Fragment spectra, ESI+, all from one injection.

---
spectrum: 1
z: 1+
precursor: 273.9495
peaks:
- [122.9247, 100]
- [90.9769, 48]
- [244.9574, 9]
Reads as inorganic or metal-containing ion. Estimated probability 0.80. Eluted at 0.2 min.

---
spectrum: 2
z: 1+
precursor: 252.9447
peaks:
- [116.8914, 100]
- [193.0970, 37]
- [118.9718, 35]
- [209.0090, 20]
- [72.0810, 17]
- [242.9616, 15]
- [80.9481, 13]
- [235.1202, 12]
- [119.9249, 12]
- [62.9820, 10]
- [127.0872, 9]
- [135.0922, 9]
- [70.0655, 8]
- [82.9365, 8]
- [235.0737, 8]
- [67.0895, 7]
Unassigned. Eluted at 0.2 min.

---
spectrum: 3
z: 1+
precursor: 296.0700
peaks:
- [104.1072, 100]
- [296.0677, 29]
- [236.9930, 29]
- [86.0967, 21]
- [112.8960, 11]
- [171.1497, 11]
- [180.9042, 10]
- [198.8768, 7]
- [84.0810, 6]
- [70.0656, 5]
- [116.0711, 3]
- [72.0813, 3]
Small ions: 86.0967 C5H12N+, 84.0810 C5H10N+, 70.0656 C4H8N+. Formula candidates: C12H14N3O4S+ (48% of fragment height). Eluted at 0.3 min.

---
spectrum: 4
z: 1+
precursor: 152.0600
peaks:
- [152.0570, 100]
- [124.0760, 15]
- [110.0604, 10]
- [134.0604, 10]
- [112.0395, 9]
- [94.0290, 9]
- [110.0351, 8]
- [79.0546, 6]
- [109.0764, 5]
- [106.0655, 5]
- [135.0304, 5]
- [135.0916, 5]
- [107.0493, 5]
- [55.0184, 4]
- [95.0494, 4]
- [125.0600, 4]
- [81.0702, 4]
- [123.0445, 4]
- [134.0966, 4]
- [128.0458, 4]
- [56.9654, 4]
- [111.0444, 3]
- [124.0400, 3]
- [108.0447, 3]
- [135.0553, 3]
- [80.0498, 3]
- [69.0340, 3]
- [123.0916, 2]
Small ions: 124.0400 C6H6NO2+, 123.0445 C7H7O2+, 112.0395 C5H6NO2+, 111.0444 C6H7O2+, 110.0604 C6H8NO+, 108.0447 C6H6NO+, 107.0493 C7H7O+, 106.0655 C7H8N+, 95.0494 C6H7O+, 94.0290 C5H4NO+, 80.0498 C5H6N+, 79.0546 C6H7+. Eluted at 0.4 min.

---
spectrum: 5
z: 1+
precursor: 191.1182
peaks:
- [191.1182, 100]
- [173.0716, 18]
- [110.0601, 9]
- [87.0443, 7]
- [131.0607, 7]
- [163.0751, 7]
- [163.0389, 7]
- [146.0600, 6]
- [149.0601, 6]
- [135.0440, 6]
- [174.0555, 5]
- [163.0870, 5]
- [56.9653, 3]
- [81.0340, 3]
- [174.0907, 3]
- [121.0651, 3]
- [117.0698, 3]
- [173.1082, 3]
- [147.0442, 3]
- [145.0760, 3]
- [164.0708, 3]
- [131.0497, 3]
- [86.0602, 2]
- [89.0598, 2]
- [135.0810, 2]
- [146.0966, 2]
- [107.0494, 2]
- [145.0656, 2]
Best ion formula, uncertain: C11H15N2O+. Eluted at 0.5 min.

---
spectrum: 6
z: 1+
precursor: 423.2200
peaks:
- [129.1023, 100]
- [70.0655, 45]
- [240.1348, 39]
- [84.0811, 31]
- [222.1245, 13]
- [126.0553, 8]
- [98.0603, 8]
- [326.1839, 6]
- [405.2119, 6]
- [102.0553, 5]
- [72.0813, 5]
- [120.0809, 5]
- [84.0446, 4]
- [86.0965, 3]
Small ions: 129.1023 C6H13N2O+, 126.0553 C6H8NO2+, 102.0553 C4H8NO2+, 98.0603 C5H8NO+, 84.0811 C5H10N+, 70.0655 C4H8N+. Formula candidates: C15H31N6O8+ (96% of fragment height). Eluted at 0.6 min.

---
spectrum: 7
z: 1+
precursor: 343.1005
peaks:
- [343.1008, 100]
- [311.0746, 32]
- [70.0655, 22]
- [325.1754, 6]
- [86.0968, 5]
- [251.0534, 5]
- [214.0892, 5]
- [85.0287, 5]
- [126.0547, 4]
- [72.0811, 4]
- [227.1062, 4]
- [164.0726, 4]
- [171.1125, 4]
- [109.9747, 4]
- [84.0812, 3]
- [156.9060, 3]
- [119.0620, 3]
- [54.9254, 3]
Mass differences fit CH4O to 311.0746. Small ions: 86.0968 C5H12N+, 85.0287 C4H5O2+, 84.0812 C5H10N+, 72.0811 C4H10N+, 70.0655 C4H8N+. Eluted at 0.6 min.

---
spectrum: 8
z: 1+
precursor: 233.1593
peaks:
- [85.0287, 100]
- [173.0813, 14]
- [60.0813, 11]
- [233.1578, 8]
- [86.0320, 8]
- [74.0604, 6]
Small ions: 74.0604 C3H8NO+, 60.0813 C3H10N+. Eluted at 0.7 min.

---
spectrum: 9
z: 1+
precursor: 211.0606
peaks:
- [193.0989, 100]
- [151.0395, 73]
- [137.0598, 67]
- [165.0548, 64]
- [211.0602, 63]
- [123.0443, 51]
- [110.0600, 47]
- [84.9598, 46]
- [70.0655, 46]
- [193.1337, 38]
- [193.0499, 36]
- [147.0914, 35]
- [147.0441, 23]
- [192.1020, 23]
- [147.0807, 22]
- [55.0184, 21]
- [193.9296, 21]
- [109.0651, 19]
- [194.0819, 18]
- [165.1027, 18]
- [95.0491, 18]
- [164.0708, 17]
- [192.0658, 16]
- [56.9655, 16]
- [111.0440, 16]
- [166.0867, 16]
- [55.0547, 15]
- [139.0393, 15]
Mass differences fit H2O to 193.0499, CH2O2 to 165.0548, C2H4O2 to 151.0395, C2H2O3 to 137.0598. Small ions: 139.0393 C7H7O3+, 123.0443 C7H7O2+, 111.0440 C6H7O2+, 109.0651 C7H9O+, 95.0491 C6H7O+, 55.0547 C4H7+, 55.0184 C3H3O+. Eluted at 0.7 min.

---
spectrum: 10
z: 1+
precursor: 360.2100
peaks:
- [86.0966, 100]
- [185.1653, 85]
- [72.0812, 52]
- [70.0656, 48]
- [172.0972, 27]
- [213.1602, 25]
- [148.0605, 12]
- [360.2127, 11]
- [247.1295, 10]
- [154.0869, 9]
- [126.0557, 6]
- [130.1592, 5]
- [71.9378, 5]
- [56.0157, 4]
Small ions: 154.0869 C8H12NO2+, 130.1592 C8H20N+, 126.0557 C6H8NO2+, 86.0966 C5H12N+, 72.0812 C4H10N+, 70.0656 C4H8N+. Eluted at 0.7 min.

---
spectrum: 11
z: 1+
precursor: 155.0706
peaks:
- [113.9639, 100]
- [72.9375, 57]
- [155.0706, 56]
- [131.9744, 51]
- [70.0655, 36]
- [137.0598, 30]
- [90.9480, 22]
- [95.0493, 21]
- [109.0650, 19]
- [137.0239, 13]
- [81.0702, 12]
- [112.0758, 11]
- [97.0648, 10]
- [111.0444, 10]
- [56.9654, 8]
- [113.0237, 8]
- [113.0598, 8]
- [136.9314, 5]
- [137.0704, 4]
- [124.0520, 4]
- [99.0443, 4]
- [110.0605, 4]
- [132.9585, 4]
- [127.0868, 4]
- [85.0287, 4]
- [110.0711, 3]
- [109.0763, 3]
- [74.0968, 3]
Mass differences fit H2O to 137.0598, CH2O2 to 109.0650, C2H4O2 to 95.0493, C2H2O3 to 81.0702. Small ions: 113.0598 C6H9O2+, 113.0237 C5H5O3+, 111.0444 C6H7O2+, 109.0650 C7H9O+, 97.0648 C6H9O+, 95.0493 C6H7O+, 81.0702 C6H9+. Eluted at 0.7 min.

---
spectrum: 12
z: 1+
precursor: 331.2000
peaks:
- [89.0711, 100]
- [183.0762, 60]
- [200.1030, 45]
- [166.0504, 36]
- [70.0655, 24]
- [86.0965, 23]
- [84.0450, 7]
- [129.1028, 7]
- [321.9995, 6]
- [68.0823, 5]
Small ions: 129.1028 C6H13N2O+, 89.0711 C3H9N2O+, 86.0965 C5H12N+, 84.0450 C4H6NO+, 70.0655 C4H8N+. Eluted at 0.8 min.

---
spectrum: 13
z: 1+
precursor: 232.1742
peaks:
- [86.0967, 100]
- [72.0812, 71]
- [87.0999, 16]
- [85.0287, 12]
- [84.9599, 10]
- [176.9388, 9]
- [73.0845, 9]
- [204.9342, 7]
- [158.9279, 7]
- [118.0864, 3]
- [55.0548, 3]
Tentatively H-Ile-Val-OH, CCC(C)C(N)C(=O)NC(C(=O)O)C(C)C or a related isomer (C11H22N2O3, [M+H]+). Likely class: Carboxylic acids and derivatives. What was isolated is the M+1 isotope of that ion. Estimated probability 0.60. Eluted at 0.9 min.

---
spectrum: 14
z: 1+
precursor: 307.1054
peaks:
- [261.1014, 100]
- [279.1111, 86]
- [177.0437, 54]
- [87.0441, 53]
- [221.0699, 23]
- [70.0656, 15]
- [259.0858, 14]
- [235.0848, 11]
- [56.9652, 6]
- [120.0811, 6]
Reads as metal adduct ion. Estimated probability 0.57. Eluted at 2.0 min.

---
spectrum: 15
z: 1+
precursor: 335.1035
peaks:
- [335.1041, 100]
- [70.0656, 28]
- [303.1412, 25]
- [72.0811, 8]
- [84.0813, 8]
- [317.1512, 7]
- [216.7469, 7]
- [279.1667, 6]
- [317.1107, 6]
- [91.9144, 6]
Composition C14H20N2NaO4S+; not identified further. This ion alone may not settle the call. Eluted at 2.1 min.

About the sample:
Species: Homo sapiens
Mass spectrometer: Q Exactive
Preparation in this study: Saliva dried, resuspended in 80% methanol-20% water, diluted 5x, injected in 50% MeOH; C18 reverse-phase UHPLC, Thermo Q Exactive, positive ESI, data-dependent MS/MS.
Sample metadata: material: saliva; time: 12:00 h; extract: 80% methanol
Study: SEED - Saliva Dataset
